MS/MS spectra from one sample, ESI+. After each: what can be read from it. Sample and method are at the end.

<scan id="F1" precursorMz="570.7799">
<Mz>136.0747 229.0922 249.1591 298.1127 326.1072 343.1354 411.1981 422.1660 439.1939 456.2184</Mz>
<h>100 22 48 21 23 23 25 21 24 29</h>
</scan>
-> No confident match or formula. It comes off at 2.4 min.

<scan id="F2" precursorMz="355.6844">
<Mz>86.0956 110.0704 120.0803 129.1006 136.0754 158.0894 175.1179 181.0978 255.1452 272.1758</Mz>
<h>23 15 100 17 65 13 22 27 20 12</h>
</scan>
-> By mass alone: 136.0754 C8H10NO+, 86.0956 C5H12N+. Often a marker: 136.0754 (tyrosine immonium), 86.0956 (leucine or isoleucine immonium); isomers are possible. It comes off at 2.4 min.

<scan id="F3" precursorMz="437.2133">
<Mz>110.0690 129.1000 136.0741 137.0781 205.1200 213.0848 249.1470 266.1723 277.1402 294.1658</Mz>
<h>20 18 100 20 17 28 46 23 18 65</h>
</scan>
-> No annotation. It comes off at 2.4 min.

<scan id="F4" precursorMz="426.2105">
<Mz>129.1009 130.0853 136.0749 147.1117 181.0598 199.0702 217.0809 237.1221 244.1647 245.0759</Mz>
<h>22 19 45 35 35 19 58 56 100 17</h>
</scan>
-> Unknown. It comes off at 2.4 min.

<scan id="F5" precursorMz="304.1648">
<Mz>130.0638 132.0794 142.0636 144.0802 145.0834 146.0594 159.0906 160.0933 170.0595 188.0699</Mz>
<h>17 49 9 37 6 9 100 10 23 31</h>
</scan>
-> Likely tryptophylvaline, CC(C)C(NC(=O)C(N)Cc1c[nH]c2ccccc12)C(=O)O or a close isomer (C16H21N3O3, [M+H]+). Class: Carboxylic acids and derivatives. It comes off at 2.5 min.
Ranked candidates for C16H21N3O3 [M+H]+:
- tryptophylvaline, CC(C)C(NC(=O)C(N)Cc1c[nH]c2ccccc12)C(=O)O, p=0.72
- not listed, p=0.28
Annotated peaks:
- m/z 130.0638 C9H8N+
- m/z 132.0794 C9H10N+
- m/z 142.0636 C10H8N+
- m/z 144.0802 C10H10N+
- m/z 146.0594 C9H8NO+
- m/z 159.0906 C10H11N2+
- m/z 170.0595 C11H8NO+
- m/z 188.0699 C11H10NO2+

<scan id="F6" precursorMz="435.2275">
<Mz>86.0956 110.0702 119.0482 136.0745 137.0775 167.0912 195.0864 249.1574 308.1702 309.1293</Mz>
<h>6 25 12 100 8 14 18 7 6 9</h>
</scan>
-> By mass alone: 86.0956 C5H12N+. It comes off at 2.9 min.

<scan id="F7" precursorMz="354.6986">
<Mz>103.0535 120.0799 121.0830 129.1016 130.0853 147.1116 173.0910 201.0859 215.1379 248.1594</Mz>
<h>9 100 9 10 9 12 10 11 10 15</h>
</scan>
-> By mass alone: 103.0535 C8H7+. It comes off at 2.5 min.

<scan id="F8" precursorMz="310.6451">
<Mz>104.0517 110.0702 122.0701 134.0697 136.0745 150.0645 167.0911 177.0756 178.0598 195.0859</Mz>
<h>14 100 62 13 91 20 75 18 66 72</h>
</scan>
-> Not annotated. It comes off at 2.8 min.

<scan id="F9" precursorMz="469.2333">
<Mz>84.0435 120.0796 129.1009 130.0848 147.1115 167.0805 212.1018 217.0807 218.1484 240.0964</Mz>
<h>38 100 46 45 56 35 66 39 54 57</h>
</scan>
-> By mass alone: 147.1115 C6H15N2O2+, 84.0435 C4H6NO+. Often a marker: 84.0435 (glutamate or glutamine fragment); isomers are possible. It comes off at 2.7 min.

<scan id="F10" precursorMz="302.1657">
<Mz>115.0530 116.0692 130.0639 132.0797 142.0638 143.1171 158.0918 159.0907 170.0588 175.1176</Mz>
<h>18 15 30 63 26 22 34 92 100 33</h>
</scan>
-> By mass alone: 142.0638 C10H8N+, 132.0797 C9H10N+, 130.0639 C9H8N+, 116.0692 C5H10NO2+, 115.0530 C9H7+. Often a marker: 130.0639 (indole methylene); isomers are possible. It comes off at 2.6 min.

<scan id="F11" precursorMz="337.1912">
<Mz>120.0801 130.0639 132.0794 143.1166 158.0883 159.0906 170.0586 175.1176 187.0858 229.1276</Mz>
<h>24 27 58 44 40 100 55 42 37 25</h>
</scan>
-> By mass alone: 132.0794 C9H10N+, 130.0639 C9H8N+. Often a marker: 130.0639 (indole methylene); isomers are possible. It comes off at 2.7 min.

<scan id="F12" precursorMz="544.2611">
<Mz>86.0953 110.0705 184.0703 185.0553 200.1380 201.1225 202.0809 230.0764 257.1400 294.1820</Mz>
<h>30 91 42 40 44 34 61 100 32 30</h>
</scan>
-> By mass alone: 86.0953 C5H12N+. Often a marker: 86.0953 (leucine or isoleucine immonium); isomers are possible. It comes off at 2.5 min.

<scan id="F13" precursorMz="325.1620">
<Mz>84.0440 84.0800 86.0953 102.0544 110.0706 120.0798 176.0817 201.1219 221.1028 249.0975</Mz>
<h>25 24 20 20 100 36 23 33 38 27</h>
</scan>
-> By mass alone: 102.0544 C4H8NO2+, 86.0953 C5H12N+, 84.0800 C5H10N+, 84.0440 C4H6NO+. Often a marker: 86.0953 (leucine or isoleucine immonium), 84.0800 (lysine or pipecolate immonium), 84.0440 (glutamate or glutamine fragment); isomers are possible. It comes off at 2.5 min.

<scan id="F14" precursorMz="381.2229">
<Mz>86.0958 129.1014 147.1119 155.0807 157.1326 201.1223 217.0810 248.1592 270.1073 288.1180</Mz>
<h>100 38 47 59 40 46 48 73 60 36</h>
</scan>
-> By mass alone: 86.0958 C5H12N+. Often a marker: 86.0958 (leucine or isoleucine immonium); isomers are possible. It comes off at 2.5 min.

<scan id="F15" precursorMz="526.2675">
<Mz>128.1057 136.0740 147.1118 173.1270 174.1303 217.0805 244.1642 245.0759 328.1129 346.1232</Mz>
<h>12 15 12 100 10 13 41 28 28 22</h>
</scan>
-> No confident match or formula. It comes off at 2.7 min.

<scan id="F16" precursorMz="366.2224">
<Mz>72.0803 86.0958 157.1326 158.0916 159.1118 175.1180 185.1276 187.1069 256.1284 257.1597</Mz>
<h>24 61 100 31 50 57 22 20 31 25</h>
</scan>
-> By mass alone: 86.0958 C5H12N+, 72.0803 C4H10N+. Often a marker: 86.0958 (leucine or isoleucine immonium); isomers are possible. It comes off at 2.5 min.

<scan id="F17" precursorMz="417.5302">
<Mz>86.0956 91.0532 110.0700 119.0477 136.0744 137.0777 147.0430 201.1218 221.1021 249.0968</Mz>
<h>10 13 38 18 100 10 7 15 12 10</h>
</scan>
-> By mass alone: 91.0532 C7H7+, 86.0956 C5H12N+. It comes off at 2.7 min.

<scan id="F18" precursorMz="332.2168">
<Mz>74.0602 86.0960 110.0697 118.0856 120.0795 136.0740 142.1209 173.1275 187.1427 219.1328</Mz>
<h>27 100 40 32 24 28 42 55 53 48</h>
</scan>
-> Likely formula C15H29N3O5 ([M+H]+, ion C15H30N3O5+). This scan alone may not settle the call. It comes off at 2.6 min.
Ranked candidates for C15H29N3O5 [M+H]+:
- Leu-Thr-Val, CC(C)CC(N)C(=O)NC(C(=O)NC(C(=O)O)C(C)C)C(C)O, p=0.07
- Ile-Thr-Val, CCC(C)C(N)C(=O)NC(C(=O)NC(C(=O)O)C(C)C)C(C)O, p=0.04
- not listed, p=0.89
Annotated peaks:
- m/z 74.0602 C3H8NO+
- m/z 86.0960 C5H12N+
- m/z 110.0697 C5H8N3+
- m/z 118.0856 C5H12NO2+
- m/z 136.0740 C8H10NO+
- m/z 142.1209 C8H16NO+
- m/z 173.1275 C8H17N2O2+
- m/z 187.1427 C9H19N2O2+
- m/z 219.1328 C9H19N2O4+

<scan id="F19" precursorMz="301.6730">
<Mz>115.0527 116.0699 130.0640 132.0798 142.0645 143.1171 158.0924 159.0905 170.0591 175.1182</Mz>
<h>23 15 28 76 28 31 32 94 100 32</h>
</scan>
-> No annotation. It comes off at 2.6 min.

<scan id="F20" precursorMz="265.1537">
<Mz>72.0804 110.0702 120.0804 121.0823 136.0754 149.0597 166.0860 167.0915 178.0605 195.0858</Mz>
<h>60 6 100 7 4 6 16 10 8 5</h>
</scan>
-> Likely formula C14H20N2O3 ([M+H]+, ion C14H21N2O3+). Class: Carboxylic acids and derivatives. It comes off at 2.0 min.
Ranked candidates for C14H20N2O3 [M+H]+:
- Valylphenylalanine, CC(C)C(N)C(=O)NC(Cc1ccccc1)C(=O)O, p=0.10
- not listed, p=0.90
Annotated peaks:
- m/z 72.0804 C4H10N+
- m/z 136.0754 C8H10NO+
- m/z 166.0860 C9H12NO2+

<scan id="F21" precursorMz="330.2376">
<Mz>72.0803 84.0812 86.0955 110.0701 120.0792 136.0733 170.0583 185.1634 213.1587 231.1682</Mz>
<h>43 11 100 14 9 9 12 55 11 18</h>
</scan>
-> Likely formula C16H31N3O4 ([M+H]+, ion C16H32N3O4+). It comes off at 2.7 min.
Ranked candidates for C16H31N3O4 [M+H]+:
- Leu-Val-Val, CC(C)CC(N)C(=O)NC(C(=O)NC(C(=O)O)C(C)C)C(C)C, p=0.11
- Ile-Val-Val, CCC(C)C(N)C(=O)NC(C(=O)NC(C(=O)O)C(C)C)C(C)C, p=0.05
- Val-Ile-Val, CCC(C)C(NC(=O)C(N)C(C)C)C(=O)NC(C(=O)O)C(C)C, p=0.05
- Val-Leu-Val, CC(C)CC(NC(=O)C(N)C(C)C)C(=O)NC(C(=O)O)C(C)C, p=0.03
- not listed, p=0.76
Annotated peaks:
- m/z 72.0803 C4H10N+
- m/z 84.0812 C5H10N+
- m/z 86.0955 C5H12N+
- m/z 110.0701 C5H8N3+
- m/z 170.0583 C11H8NO+
- m/z 185.1634 C10H21N2O+
- m/z 213.1587 C11H21N2O2+
- m/z 231.1682 C11H23N2O3+

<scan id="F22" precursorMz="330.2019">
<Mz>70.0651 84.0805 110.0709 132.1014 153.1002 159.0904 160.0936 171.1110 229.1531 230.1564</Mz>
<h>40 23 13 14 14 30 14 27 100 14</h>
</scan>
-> Best ion formula, uncertain: C15H28N3O5+. It comes off at 2.2 min.
Ranked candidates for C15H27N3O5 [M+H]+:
- Thr-Pro-Ile, CCC(C)C(NC(=O)C1CCCN1C(=O)C(N)C(C)O)C(=O)O, p=0.34
- Thr-Pro-Leu, CC(C)CC(NC(=O)C1CCCN1C(=O)C(N)C(C)O)C(=O)O, p=0.06
- Pro-Thr-Ile, CCC(C)C(NC(=O)C(NC(=O)C1CCCN1)C(C)O)C(=O)O, p=0.04
- not listed, p=0.56
Annotated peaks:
- m/z 70.0651 C4H8N+
- m/z 84.0805 C5H10N+
- m/z 110.0709 C5H8N3+
- m/z 132.1014 C6H14NO2+
- m/z 153.1002 C8H13N2O+
- m/z 159.0904 C10H11N2+
- m/z 171.1110 C8H15N2O2+
- m/z 229.1531 C11H21N2O3+

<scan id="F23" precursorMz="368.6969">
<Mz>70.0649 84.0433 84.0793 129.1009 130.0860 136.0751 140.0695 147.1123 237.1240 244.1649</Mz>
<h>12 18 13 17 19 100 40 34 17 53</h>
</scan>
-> By mass alone: 136.0751 C8H10NO+, 130.0860 C6H12NO2+, 84.0793 C5H10N+, 84.0433 C4H6NO+, 70.0649 C4H8N+. Often a marker: 136.0751 (tyrosine immonium), 84.0433 (glutamate or glutamine fragment); isomers are possible. It comes off at 1.8 min.

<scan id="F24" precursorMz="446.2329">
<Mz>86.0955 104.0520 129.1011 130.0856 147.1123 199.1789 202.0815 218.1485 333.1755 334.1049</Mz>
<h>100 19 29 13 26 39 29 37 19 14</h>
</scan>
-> By mass alone: 86.0955 C5H12N+. It comes off at 2.6 min.

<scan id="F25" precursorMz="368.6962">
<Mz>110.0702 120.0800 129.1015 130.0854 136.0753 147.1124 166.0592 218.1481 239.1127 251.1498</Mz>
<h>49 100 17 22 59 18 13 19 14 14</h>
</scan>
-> By mass alone: 136.0753 C8H10NO+. Often a marker: 136.0753 (tyrosine immonium); isomers are possible. It comes off at 2.5 min.

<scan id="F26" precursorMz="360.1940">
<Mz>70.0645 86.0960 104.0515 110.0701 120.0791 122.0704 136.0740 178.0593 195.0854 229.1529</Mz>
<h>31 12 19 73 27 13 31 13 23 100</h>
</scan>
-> Best ion formula, uncertain: C16H30N3O4S+. It comes off at 2.8 min.
Ranked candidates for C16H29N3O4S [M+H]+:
- Met-Pro-Ile, CCC(C)C(NC(=O)C1CCCN1C(=O)C(N)CCSC)C(=O)O, p=0.40
- Met-Pro-Leu, CSCCC(N)C(=O)N1CCCC1C(=O)NC(CC(C)C)C(=O)O, p=0.06
- not listed, p=0.54
Annotated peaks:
- m/z 70.0645 C4H8N+
- m/z 86.0960 C5H12N+
- m/z 104.0515 C4H10NS+
- m/z 110.0701 C5H8N3+
- m/z 122.0704 C6H8N3+
- m/z 136.0740 C8H10NO+
- m/z 178.0593 C8H8N3O2+
- m/z 229.1529 C11H21N2O3+

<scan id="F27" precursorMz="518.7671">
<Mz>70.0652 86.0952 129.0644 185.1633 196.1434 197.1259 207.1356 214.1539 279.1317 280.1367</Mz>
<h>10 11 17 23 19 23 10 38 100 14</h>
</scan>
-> By mass alone: 129.0644 C5H9N2O2+, 86.0952 C5H12N+, 70.0652 C4H8N+. It comes off at 2.9 min.

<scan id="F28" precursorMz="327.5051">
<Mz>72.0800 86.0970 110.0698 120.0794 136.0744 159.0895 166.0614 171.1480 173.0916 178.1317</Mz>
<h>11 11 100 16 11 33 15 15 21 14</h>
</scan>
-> By mass alone: 110.0698 C5H8N3+, 72.0800 C4H10N+. Often a marker: 110.0698 (histidine immonium); isomers are possible. It comes off at 2.8 min.

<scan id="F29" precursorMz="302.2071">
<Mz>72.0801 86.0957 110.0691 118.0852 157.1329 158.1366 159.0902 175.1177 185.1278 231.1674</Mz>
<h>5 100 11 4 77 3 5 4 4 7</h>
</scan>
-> [M+H]+ of C14H27N3O4; a weak lead is Ala-Ile-Val, CCC(C)C(NC(=O)C(C)N)C(=O)NC(C(=O)O)C(C)C or something close to it. It comes off at 2.4 min.
Ranked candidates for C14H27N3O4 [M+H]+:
- Ala-Ile-Val, CCC(C)C(NC(=O)C(C)N)C(=O)NC(C(=O)O)C(C)C, p=0.57
- Ala-Leu-Val, CC(C)CC(NC(=O)C(C)N)C(=O)NC(C(=O)O)C(C)C, p=0.06
- not listed, p=0.37
Annotated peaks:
- m/z 72.0801 C4H10N+
- m/z 86.0957 C5H12N+
- m/z 118.0852 C5H12NO2+
- m/z 157.1329 C8H17N2O+
- m/z 159.0902 C10H11N2+
- m/z 231.1674 C11H23N2O3+

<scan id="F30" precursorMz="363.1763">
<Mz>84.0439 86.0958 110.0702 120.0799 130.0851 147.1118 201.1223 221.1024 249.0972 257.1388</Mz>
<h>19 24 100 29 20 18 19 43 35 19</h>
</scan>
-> Likely Thyrotropin releasing hormone, NC(=O)C1CCCN1C(=O)C(Cc1cnc[nH]1)NC(=O)C1CCC(=O)N1 or a close isomer (C16H22N6O4, [M+H]+). Class: Polypeptides. It comes off at 2.5 min.
Ranked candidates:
- Thyrotropin releasing hormone, NC(=O)C1CCCN1C(=O)C(Cc1cnc[nH]1)NC(=O)C1CCC(=O)N1 as [M+H]+, p=0.75
- NC(=O)CCC(N)C(=O)NC(Cc1cnc[nH]1)C(=O)N1CCCC1C(=O)O as [M+H-H2O]+, p=0.03
- not listed, p=0.22
Annotated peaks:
- m/z 84.0439 C4H6NO+
- m/z 86.0958 C5H12N+
- m/z 110.0702 C5H8N3+
- m/z 130.0851 C6H12NO2+
- m/z 147.1118 C6H15N2O2+
- m/z 201.1223 C9H17N2O3+
- m/z 221.1024 C10H13N4O2+
- m/z 249.0972 C11H13N4O3+
- m/z 257.1388 C14H17N4O+

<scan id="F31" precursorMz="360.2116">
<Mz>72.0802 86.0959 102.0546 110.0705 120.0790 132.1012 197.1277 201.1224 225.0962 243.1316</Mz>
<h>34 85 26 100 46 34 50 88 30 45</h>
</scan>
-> Best ion formula, uncertain: C16H30N3O6+. It comes off at 2.7 min.
Ranked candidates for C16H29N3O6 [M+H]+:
- Glu-Val-Leu, CC(C)CC(NC(=O)C(NC(=O)C(N)CCC(=O)O)C(C)C)C(=O)O, p=0.08
- Glu-Ile-Val, CCC(C)C(NC(=O)C(N)CCC(=O)O)C(=O)NC(C(=O)O)C(C)C, p=0.07
- Val-Glu-Leu, CC(C)CC(NC(=O)C(CCC(=O)O)NC(=O)C(N)C(C)C)C(=O)O, p=0.06
- Ile-Glu-Val, CCC(C)C(N)C(=O)NC(CCC(=O)O)C(=O)NC(C(=O)O)C(C)C, p=0.05
- not listed, p=0.74
Annotated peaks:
- m/z 72.0802 C4H10N+
- m/z 86.0959 C5H12N+
- m/z 102.0546 C4H8NO2+
- m/z 110.0705 C5H8N3+
- m/z 132.1012 C6H14NO2+
- m/z 197.1277 C10H17N2O2+
- m/z 201.1224 C9H17N2O3+
- m/z 225.0962 C11H15NO4+•
- m/z 243.1316 C11H19N2O4+

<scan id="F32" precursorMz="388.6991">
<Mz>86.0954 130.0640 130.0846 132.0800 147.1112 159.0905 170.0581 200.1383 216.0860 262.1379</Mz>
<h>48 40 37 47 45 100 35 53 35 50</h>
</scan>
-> By mass alone: 159.0905 C10H11N2+, 147.1112 C6H15N2O2+, 132.0800 C9H10N+, 130.0640 C9H8N+, 86.0954 C5H12N+. Often a marker: 159.0905 (tryptophan immonium), 130.0640 (indole methylene), 86.0954 (leucine or isoleucine immonium); isomers are possible. It comes off at 2.8 min.

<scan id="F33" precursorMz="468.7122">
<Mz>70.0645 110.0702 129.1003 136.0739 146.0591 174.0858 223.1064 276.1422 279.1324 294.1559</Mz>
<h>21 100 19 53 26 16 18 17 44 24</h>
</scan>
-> By mass alone: 70.0645 C4H8N+. Often a marker: 70.0645 (proline immonium); isomers are possible. It comes off at 2.8 min.

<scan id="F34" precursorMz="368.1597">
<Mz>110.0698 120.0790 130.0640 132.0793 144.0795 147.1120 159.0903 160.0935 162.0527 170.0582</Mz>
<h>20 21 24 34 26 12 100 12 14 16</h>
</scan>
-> [M+H]+ of C20H21N3O4; a weak lead is Tryptophyltyrosine, NC(Cc1c[nH]c2ccccc12)C(=O)NC(Cc1ccc(O)cc1)C(=O)O or something close to it. Class: Carboxylic acids and derivatives. It comes off at 2.8 min.
Ranked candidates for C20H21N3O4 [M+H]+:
- Tryptophyltyrosine, NC(Cc1c[nH]c2ccccc12)C(=O)NC(Cc1ccc(O)cc1)C(=O)O, p=0.67
- YW dipeptide, NC(Cc1ccc(O)cc1)C(=O)NC(Cc1c[nH]c2ccccc12)C(=O)O, p=0.04
- not listed, p=0.29
Annotated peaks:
- m/z 110.0698 C5H8N3+
- m/z 130.0640 C9H8N+
- m/z 132.0793 C9H10N+
- m/z 144.0795 C10H10N+
- m/z 147.1120 C6H15N2O2+
- m/z 159.0903 C10H11N2+
- m/z 162.0527 C9H8NO2+
- m/z 170.0582 C11H8NO+

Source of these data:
Organism or sample type: Mus musculus
Mass spectrometer: maXis
Extract: 50% methanol
Treatment: Salmonella infection
Material: feces
Health: unhealthy (Salmonella infected)
Time: day 15
Sex: female
Method: C18 reverse phase, positive ESI, Bruker maXis Impact
Title: SEED - Mouse Fecal Samples
Keywords: mouse, fecal, CMI, SEED
